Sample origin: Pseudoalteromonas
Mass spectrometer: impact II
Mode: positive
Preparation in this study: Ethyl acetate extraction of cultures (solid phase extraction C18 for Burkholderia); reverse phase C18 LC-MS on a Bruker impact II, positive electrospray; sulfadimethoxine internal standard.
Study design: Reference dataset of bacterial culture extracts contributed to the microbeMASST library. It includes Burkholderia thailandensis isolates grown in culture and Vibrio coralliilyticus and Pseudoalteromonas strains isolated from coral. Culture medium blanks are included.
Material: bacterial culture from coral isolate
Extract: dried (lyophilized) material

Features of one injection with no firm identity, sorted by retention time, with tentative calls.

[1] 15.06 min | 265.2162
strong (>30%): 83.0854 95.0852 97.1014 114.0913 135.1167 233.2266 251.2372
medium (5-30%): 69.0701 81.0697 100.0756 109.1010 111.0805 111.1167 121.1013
Composition C17H29O2+; not identified further. (p = 0.99).
Assigned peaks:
- 135.1167 C10H15+ (loss of C7H14O2)
- 121.1013 C9H13+ (loss of C8H16O2)
- 111.1167 C8H15+ (loss of C9H14O2)
- 111.0805 C7H11O+ (loss of C10H18O)
- 109.1010 C8H13+ (loss of C9H16O2)
- 97.1014 C7H13+ (loss of C10H16O2)
- 95.0852 C7H11+ (loss of C10H18O2)
- 83.0854 C6H11+ (loss of C11H18O2)
- 81.0697 C6H9+ (loss of C11H20O2)
- 69.0701 C5H9+ (loss of C12H20O2)

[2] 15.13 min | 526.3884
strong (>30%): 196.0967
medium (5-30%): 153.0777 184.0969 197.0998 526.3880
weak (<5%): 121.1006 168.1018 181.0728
Best ion formula, uncertain: C33H52NO4+. (p = 0.60).
Assigned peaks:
- 526.3880 precursor
- 196.0967 C10H14NO3+
- 184.0969 C9H14NO3+
- 121.1006 C9H13+

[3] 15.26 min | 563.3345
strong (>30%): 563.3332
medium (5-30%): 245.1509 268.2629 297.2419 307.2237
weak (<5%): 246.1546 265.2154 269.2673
C33H48NaO6+; most likely C33H48O6 as [M+Na]+. No structure assigned. A better scan would help confirm this. (p = 0.87).
Assigned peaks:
- 563.3332 precursor
- 307.2237 C17H32NaO3+
- 297.2419 C18H33O3+
- 265.2154 C17H29O2+
- 245.1509 C14H22NaO2+
Possible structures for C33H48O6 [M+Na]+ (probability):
- Leptomycin, CCC(C=CC1OC(=O)C=CC1C)=CC(C)CC=CC(C)=CC(C)C(=O)C(C)C(O)C(C)CC(C)=CC(=O)O (0.20)
- other (0.80)

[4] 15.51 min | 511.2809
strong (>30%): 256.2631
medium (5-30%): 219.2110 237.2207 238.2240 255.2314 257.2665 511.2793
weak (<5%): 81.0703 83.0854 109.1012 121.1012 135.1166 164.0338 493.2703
Candidate ion formulas, none certain: C29H39N2O6+ 0.19.

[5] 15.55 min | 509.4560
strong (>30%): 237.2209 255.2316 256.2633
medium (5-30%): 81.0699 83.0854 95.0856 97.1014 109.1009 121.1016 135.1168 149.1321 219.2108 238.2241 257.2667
Composition C32H61O4+; not identified further. (p = 1.00).
Assigned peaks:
- 255.2316 C16H31O2+
- 237.2209 C16H29O+
- 219.2108 C16H27+
- 149.1321 C11H17+
- 135.1168 C10H15+
- 121.1016 C9H13+
- 109.1009 C8H13+
- 97.1014 C7H13+
- 95.0856 C7H11+
- 83.0854 C6H11+
- 81.0699 C6H9+

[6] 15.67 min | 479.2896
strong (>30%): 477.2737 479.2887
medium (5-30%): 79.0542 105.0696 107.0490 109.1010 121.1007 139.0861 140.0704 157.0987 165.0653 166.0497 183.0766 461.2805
C29H39N2O4+; most likely C29H38N2O4 as [M+H]+. No structure assigned. (p = 0.99).
Assigned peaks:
- 479.2887 precursor
- 461.2805 C29H37N2O3+ (loss of H2O)
- 183.0766 C8H11N2O3+
- 166.0497 C8H8NO3+
- 165.0653 C8H9N2O2+
- 140.0704 C7H10NO2+
- 139.0861 C7H11N2O+
- 121.1007 C9H13+
- 109.1010 C8H13+
- 107.0490 C7H7O+
- 105.0696 C8H9+
- 79.0542 C6H7+
Possible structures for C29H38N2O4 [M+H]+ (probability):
- Ikarugamycin, CCC1C(C)CC2C1C=CC1C3CC=CC(=O)NCCCC4NC(=O)C(=C(O)C=CC3CC12)C4=O (0.46)
- pactamide C, CCC1CC2CC3C=CC=CC(=O)NCCCC4NC(=O)C(=C4O)C(=O)C=CC=CCC3C2C1C (0.09)
- other (0.45)

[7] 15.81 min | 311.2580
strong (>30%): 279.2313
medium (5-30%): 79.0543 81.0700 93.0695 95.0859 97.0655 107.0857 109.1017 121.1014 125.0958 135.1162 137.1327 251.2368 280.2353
Likely the lipid FA 18:2;O methyl ester (C19H34O3, [M+H]+). (p = 0.74).
Assigned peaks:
- 279.2313 C18H31O2+ (loss of CH4O)
- 251.2368 C17H31O+ (loss of C2H4O2)
- 137.1327 C10H17+ (loss of C9H18O3)
- 135.1162 C10H15+ (loss of C9H20O3)
- 125.0958 C8H13O+ (loss of C11H22O2)
- 121.1014 C9H13+ (loss of C10H22O3)
- 109.1017 C8H13+
- 107.0857 C8H11+
- 97.0655 C6H9O+
- 95.0859 C7H11+
- 93.0695 C7H9+
- 81.0700 C6H9+
- 79.0543 C6H7+

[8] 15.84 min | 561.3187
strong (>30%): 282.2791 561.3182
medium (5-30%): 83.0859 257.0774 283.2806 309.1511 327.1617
Composition C33H46NaO6+; not identified further. A better scan would help confirm this.

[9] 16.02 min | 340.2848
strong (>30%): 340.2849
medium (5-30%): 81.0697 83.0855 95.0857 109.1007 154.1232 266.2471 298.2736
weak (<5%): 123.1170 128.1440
Best ion formula, uncertain: C20H38NO3+. (p = 0.59).
Assigned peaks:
- 340.2849 precursor
- 298.2736 C18H36NO2+ (loss of C2H2O)
- 266.2471 C17H32NO+ (loss of C3H6O2)
- 154.1232 C9H16NO+ (loss of C11H22O2)
- 128.1440 C8H18N+
- 123.1170 C9H15+
- 109.1007 C8H13+
- 95.0857 C7H11+
- 83.0855 C6H11+
- 81.0697 C6H9+

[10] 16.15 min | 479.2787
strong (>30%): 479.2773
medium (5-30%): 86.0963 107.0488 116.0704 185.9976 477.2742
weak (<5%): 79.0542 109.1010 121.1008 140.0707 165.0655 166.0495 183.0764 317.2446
Fragments with one fitting formula: 140.0707 C7H10NO2+, 121.1008 C9H13+, 116.0704 C5H10NO2+, 109.1010 C8H13+, 107.0488 C7H7O+, 86.0963 C5H12N+, 79.0542 C6H7+. Possible markers: 86.0963 (leucine or isoleucine immonium).

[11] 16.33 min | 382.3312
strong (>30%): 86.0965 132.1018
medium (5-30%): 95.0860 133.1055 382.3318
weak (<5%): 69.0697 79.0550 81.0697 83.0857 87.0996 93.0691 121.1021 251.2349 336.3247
C23H44NO3+; most likely C23H43NO3 as [M+H]+. No structure assigned. Class: Carboxylic acids and derivatives. (p = 0.98).
Assigned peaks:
- 382.3318 precursor
- 336.3247 C22H42NO+ (loss of CH2O2)
- 132.1018 C6H14NO2+
- 95.0860 C7H11+
- 86.0965 C5H12N+

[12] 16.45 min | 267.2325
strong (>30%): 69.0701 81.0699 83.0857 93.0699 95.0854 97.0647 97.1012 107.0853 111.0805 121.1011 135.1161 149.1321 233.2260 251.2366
Best ion formula, uncertain: C17H31O2+. (p = 0.74).
Assigned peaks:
- 149.1321 C11H17+ (loss of C6H14O2)
- 135.1161 C10H15+ (loss of C7H16O2)
- 121.1011 C9H13+ (loss of C8H18O2)
- 111.0805 C7H11O+ (loss of C10H20O)
- 107.0853 C8H11+ (loss of C9H20O2)
- 97.1012 C7H13+ (loss of C10H18O2)
- 97.0647 C6H9O+ (loss of C11H22O)
- 95.0854 C7H11+ (loss of C10H20O2)
- 93.0699 C7H9+ (loss of C10H22O2)
- 83.0857 C6H11+ (loss of C11H20O2)
- 81.0699 C6H9+ (loss of C11H22O2)
- 69.0701 C5H9+ (loss of C12H22O2)

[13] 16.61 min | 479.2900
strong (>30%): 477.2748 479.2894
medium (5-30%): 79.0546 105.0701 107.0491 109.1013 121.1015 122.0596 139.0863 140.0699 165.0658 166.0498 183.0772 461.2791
C29H39N2O4+; most likely C29H38N2O4 as [M+H]+. No structure assigned. (p = 0.99).
Assigned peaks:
- 479.2894 precursor
- 461.2791 C29H37N2O3+ (loss of H2O)
- 183.0772 C8H11N2O3+
- 166.0498 C8H8NO3+
- 165.0658 C8H9N2O2+
- 140.0699 C7H10NO2+
- 139.0863 C7H11N2O+
- 122.0596 C7H8NO+
- 121.1015 C9H13+
- 109.1013 C8H13+
- 107.0491 C7H7O+
- 105.0701 C8H9+
- 79.0546 C6H7+
Possible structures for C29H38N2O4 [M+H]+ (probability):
- Ikarugamycin, CCC1C(C)CC2C1C=CC1C3CC=CC(=O)NCCCC4NC(=O)C(=C(O)C=CC3CC12)C4=O (0.46)
- pactamide C, CCC1CC2CC3C=CC=CC(=O)NCCCC4NC(=O)C(=C4O)C(=O)C=CC=CCC3C2C1C (0.09)
- other (0.45)

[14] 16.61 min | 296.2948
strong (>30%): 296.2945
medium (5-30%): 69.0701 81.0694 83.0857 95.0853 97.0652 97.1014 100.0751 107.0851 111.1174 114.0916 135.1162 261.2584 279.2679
A weak lead: FA 19:1 amide, C19H37NO, [M+H]+. (p = 0.60).
Assigned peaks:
- 296.2945 precursor
- 279.2679 C19H35O+ (loss of NH3)
- 261.2584 C19H33+ (loss of H2O + NH3)
- 135.1162 C10H15+ (loss of C9H23NO)
- 114.0916 C6H12NO+ (loss of C13H26)
- 111.1174 C8H15+ (loss of C11H23NO)
- 107.0851 C8H11+ (loss of C11H27NO)
- 100.0751 C5H10NO+ (loss of C14H28)
- 97.1014 C7H13+ (loss of C12H25NO)
- 97.0652 C6H9O+ (loss of C13H29N)
- 95.0853 C7H11+
- 83.0857 C6H11+
- 81.0694 C6H9+
- 69.0701 C5H9+

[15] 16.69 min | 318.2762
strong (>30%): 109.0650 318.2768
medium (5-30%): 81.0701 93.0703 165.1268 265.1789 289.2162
A weak lead: FA 19:1 amide, C19H37NO, [M+Na]+. This ion alone may not settle the call. (p = 0.55).
Assigned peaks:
- 318.2768 precursor
- 165.1268 C11H17O+ (loss of C8H20NNa)
- 109.0650 C7H9O+
- 93.0703 C7H9+
- 81.0701 C6H9+
